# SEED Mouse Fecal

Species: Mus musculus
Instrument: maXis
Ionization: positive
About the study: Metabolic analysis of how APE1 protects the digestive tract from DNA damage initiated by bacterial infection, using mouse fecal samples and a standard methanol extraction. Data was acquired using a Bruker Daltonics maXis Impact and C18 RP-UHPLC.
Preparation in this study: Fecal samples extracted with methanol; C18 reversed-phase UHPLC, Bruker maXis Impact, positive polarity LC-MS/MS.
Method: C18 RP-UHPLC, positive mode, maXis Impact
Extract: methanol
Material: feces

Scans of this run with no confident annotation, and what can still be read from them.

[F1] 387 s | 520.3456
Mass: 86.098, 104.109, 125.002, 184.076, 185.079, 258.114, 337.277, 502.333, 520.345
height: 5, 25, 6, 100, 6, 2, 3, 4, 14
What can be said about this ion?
Likely formula C26H50NO7P ([M+H]+, ion C26H51NO7P+). (p = 0.98)

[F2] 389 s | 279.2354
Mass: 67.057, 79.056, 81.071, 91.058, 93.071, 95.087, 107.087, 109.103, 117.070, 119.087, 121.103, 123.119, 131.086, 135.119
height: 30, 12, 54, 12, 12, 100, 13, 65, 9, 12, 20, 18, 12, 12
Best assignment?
Peaks explained: 123.119 C9H15+, 121.103 C9H13+, 109.103 C8H13+, 107.087 C8H11+, 95.087 C7H11+, 81.071 C6H9+. Likely the lipid FA 18:3 (C18H30O2, [M+H]+). (p = 0.81)

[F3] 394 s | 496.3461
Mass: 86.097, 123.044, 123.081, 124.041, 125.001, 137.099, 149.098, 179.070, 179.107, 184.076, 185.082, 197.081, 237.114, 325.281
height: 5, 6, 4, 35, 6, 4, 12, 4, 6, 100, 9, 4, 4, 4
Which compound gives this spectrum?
The ion is C24H51NO7P+. This scan alone may not settle the call. (p = 0.97)

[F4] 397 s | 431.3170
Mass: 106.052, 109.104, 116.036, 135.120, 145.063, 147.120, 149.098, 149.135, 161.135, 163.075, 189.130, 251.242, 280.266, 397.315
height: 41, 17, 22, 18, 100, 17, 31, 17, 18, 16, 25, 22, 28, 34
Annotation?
Likely formula C22H42N2O6 ([M+H]+, ion C22H43N2O6+). This scan alone may not settle the call. (p = 0.93).
Ranked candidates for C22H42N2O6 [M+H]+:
- N-3-hydroxy-13-methyl-hexadecanoyl glycyl-serine, CC(C)CCCCCCCCCCCC(O)CC(=O)NCC(=O)NC(CO)C(=O)O: 0.27
- CCCC(C)CCCCCCCCCC(O)CC(=O)NCC(=O)NC(CO)C(=O)O: 0.04
- something else: 0.69

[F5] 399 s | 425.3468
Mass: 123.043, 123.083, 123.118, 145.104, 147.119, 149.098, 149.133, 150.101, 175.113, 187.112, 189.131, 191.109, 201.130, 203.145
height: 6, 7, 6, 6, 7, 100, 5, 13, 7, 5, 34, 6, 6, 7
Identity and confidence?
Likely formula C29H44O2 ([M+H]+, ion C29H45O2+). This scan alone may not settle the call. (p = 0.74).
Ranked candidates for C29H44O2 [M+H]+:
- alpha-Tocotrienol, CC(C)=CCCC(C)=CCCC(C)=CCCC1(C)CCc2c(C)c(O)c(C)c(C)c2O1: 0.34
- CC(=CCCC(C)=CCCC(C)=CCCC1(C)CCc2c(C)cc(C)c(C)c2O1)CO (in silico): 0.08
- something else: 0.58

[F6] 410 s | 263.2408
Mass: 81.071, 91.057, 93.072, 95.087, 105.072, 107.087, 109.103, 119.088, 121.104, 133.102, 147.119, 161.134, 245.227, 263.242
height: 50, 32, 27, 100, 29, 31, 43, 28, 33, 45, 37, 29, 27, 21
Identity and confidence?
The ion is C18H31O+. (p = 1.00)

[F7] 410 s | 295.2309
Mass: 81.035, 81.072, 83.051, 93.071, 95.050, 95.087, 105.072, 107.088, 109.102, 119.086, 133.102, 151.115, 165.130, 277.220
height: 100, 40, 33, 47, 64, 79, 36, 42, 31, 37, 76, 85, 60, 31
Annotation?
Tentatively the lipid FA 18:3;O (C18H30O3, [M+H]+). (p = 0.70)

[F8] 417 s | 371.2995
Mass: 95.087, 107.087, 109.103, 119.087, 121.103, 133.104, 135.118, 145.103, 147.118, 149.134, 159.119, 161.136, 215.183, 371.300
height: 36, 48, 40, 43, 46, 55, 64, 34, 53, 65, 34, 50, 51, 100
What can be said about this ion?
Ion formula probably C25H39O2+. This scan alone may not settle the call. (p = 0.86).
Ranked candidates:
- COC(=O)CCC(C)C1CCC2C3CCC4C=CCCC4(C)C3CC(O)C12C as [M+H-H2O]+: 0.16
- BIDD:PXR0105, COC(=O)CCC(C)C1CCC2C3CCC4CC(=O)CCC4(C)C3CCC12C as [M+H-H2O]+: 0.07
- COC(=O)CCC(C)C1CCC2C3CCC4C=CCCC4(C)C3C=CC12C as [M+H]+: 0.04
- COC1CC2C(CCC3CC(O)CCC32C)C2CCC(C(C)CCC(=O)O)C12C as [M+H-2H2O]+: 0.04
- COC1CCC2(C)C(C1)CC(O)C1C2CCC2(C)C(C(C)CCC(=O)O)CCC12 as [M+H-2H2O]+: 0.03
- something else: 0.66

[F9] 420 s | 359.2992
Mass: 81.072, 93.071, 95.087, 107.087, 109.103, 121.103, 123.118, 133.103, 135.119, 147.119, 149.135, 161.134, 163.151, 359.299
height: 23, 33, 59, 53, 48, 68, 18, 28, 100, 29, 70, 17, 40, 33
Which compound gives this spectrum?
Tentatively Lithocholic acid, CC(CCC(=O)O)C1CCC2C3CCC4CC(O)CCC4(C)C3CCC12C (C24H40O3, [M+H-H2O]+). (p = 0.60).
Ranked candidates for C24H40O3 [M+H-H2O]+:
- Lithocholic acid, CC(CCC(=O)O)C1CCC2C3CCC4CC(O)CCC4(C)C3CCC12C: 0.60
- CC(CCC(=O)O)C1CCC2C3CCC4CCCC(O)C4(C)C3CCC12C: 0.04
- 7alpha-Hydroxy-5beta-cholan-24-oic Acid, CC(CCC(=O)O)C1CCC2C3C(O)CC4CCCCC4(C)C3CCC12C: 0.03
- something else: 0.33

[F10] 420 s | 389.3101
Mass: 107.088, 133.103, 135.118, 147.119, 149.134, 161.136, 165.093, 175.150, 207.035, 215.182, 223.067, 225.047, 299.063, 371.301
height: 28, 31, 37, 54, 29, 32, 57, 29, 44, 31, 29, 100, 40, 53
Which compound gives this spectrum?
Main product ions: 371.301 C25H39O2+, 215.182 C16H23+, 165.093 C10H13O2+, 147.119 C11H15+, 135.118 C10H15+, 133.103 C10H13+. The ion is C25H41O3+. (p = 1.00)

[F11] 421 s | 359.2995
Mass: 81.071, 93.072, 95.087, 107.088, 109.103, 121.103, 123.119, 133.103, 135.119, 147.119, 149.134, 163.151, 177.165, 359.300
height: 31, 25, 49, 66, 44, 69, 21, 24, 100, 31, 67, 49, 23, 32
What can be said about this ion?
Tentatively Lithocholic acid, CC(CCC(=O)O)C1CCC2C3CCC4CC(O)CCC4(C)C3CCC12C (C24H40O3, [M+H-H2O]+). Class: Steroids and steroid derivatives. (p = 0.59).
Ranked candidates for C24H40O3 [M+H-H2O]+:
- Lithocholic acid, CC(CCC(=O)O)C1CCC2C3CCC4CC(O)CCC4(C)C3CCC12C: 0.59
- CC(CCC(=O)O)C1CCC2C3CCC4CCCC(O)C4(C)C3CCC12C: 0.04
- 7alpha-Hydroxy-5beta-cholan-24-oic Acid, CC(CCC(=O)O)C1CCC2C3C(O)CC4CCCCC4(C)C3CCC12C: 0.03
- something else: 0.34

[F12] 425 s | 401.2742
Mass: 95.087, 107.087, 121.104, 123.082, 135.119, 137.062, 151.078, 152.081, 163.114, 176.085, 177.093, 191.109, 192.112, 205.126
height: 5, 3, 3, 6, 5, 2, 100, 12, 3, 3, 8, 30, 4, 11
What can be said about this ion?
Tentatively 11'-carboxy-gamma-tocotrienol, CC(=CCCC1(C)CCc2cc(O)c(C)c(C)c2O1)CCC=C(C)CCC(=O)O (C25H36O4, [M+H]+). (p = 0.57).
Ranked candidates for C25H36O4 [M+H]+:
- 11'-carboxy-gamma-tocotrienol, CC(=CCCC1(C)CCc2cc(O)c(C)c(C)c2O1)CCC=C(C)CCC(=O)O: 0.57
- something else: 0.43

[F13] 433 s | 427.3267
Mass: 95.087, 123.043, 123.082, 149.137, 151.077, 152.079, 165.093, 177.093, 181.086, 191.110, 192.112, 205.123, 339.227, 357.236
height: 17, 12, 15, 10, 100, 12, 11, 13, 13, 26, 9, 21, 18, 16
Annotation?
Ion formula probably C28H43O3+. Class: Prenol lipids. (p = 0.82).
Ranked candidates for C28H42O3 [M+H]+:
- 13'-Hydroxy-gamma-tocotrienol, CC(=CCCC(C)=CCCC(C)=CCCC1(C)CCc2cc(O)c(C)c(C)c2O1)CO: 0.29
- something else: 0.71

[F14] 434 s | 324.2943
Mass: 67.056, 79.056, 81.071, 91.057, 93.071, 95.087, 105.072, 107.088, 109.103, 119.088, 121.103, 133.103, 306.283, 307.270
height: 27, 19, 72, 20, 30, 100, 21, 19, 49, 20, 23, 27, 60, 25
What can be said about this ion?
Ion formula probably C20H38NO2+. (p = 0.80)

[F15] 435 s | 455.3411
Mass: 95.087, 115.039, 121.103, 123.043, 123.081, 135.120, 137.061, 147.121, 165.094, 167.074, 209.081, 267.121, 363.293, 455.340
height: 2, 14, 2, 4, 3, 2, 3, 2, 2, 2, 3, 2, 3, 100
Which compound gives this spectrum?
Ion formula probably C24H48NaO6+. This scan alone may not settle the call. (p = 0.75)

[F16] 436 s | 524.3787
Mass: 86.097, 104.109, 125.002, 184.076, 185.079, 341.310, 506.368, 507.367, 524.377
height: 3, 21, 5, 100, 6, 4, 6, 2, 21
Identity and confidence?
The ion is C26H55NO7P+. This scan alone may not settle the call. (p = 0.95)

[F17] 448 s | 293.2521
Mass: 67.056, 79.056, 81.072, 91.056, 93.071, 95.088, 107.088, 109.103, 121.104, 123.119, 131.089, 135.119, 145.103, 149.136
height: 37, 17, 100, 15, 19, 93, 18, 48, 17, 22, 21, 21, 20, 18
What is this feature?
Assigned ions: 109.103 C8H13+, 95.088 C7H11+, 81.072 C6H9+. Tentatively the lipid FA 18:3 methyl ester (C19H32O2, [M+H]+). (p = 0.83)

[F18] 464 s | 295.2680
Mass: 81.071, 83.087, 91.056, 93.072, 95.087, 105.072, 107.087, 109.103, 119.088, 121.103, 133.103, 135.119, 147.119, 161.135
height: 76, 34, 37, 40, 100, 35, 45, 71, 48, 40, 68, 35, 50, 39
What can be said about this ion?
Peaks explained: 147.119 C11H15+, 133.103 C10H13+, 119.088 C9H11+, 109.103 C8H13+, 95.087 C7H11+, 81.071 C6H9+. Ion formula probably C19H35O2+. (p = 0.90)

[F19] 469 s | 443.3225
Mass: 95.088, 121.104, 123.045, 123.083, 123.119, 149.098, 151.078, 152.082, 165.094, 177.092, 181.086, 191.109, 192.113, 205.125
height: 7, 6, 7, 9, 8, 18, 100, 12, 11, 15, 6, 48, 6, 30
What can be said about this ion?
Fragments: 191.109 C12H15O2+, 151.078 C9H11O2+. [M+H]+ of C28H42O4; a weak lead is CC(=CCCC1(C)CCc2c(C)c(O)cc(C)c2O1)CCC=C(C)CCCC(C)C(=O)O or something close to it. (p = 0.52).
Ranked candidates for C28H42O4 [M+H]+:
- CC(=CCCC1(C)CCc2c(C)c(O)cc(C)c2O1)CCC=C(C)CCCC(C)C(=O)O: 0.08
- COc1cc(C)c2c(c1)CCC(C)(CCC=C(C)CCC=C(C)CCCC(C)C(=O)O)O2: 0.08
- CC(=CCCC1(C)CCc2cc(O)c(C)c(C)c2O1)CCC=C(C)CCCC(C)C(=O)O (in silico): 0.07
- COC(=O)C(C)CCCC(C)=CCCC(C)=CCCC1(C)CCc2cc(O)cc(C)c2O1: 0.04
- something else: 0.73

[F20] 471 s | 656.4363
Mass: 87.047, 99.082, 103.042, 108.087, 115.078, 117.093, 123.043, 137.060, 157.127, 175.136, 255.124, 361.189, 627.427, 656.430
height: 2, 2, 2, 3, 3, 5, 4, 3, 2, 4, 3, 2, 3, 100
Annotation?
Fragments with one fitting formula: 115.078 C6H11O2+.

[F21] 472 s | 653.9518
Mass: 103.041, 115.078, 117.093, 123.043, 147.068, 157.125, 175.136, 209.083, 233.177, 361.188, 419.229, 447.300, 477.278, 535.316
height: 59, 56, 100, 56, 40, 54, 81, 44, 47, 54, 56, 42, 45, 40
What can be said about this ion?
Fragments with one fitting formula: 157.125 C9H17O2+, 117.093 C6H13O2+, 115.078 C6H11O2+.

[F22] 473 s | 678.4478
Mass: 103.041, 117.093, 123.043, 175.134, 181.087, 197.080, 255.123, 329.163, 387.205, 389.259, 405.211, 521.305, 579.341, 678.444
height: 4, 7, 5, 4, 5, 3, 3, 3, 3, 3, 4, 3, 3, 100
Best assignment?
Fragments with one fitting formula: 117.093 C6H13O2+.

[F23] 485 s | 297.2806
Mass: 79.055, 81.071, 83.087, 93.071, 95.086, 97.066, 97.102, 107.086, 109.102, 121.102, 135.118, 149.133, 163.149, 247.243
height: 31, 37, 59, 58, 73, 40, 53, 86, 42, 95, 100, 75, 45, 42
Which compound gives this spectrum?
Likely formula C19H36O2 ([M+H]+, ion C19H37O2+). (p = 0.83)

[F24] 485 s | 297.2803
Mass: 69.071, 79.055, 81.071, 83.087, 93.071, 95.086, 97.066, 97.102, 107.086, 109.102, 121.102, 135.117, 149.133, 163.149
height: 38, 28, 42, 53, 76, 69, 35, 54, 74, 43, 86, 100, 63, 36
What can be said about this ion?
Likely formula C19H36O2 ([M+H]+, ion C19H37O2+). Class: Fatty Acyls. (p = 0.83)

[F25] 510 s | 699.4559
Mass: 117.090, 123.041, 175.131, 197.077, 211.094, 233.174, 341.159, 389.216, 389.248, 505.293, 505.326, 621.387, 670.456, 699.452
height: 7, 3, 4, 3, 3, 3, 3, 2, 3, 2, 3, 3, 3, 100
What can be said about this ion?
Not annotated.

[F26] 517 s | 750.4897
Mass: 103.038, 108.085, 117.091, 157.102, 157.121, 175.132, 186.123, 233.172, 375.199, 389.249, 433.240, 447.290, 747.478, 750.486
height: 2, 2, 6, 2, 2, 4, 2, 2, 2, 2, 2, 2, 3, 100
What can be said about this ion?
Fragments with one fitting formula: 103.038 C4H7O3+.

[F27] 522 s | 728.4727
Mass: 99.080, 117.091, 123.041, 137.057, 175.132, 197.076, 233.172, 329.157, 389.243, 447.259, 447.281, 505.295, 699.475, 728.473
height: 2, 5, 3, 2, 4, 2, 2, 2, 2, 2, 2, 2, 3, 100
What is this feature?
Not annotated.

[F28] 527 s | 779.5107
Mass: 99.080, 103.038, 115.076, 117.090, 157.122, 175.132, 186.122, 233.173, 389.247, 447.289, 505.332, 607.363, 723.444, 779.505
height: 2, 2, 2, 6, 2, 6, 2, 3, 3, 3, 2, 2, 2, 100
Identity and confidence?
Precursor loses C4H8 to 723.444. Fragments with one fitting formula: 103.038 C4H7O3+.

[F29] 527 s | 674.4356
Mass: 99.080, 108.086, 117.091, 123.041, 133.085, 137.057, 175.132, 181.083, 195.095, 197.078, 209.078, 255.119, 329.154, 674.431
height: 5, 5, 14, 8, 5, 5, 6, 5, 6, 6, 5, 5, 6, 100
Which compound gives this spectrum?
No confident match or formula.
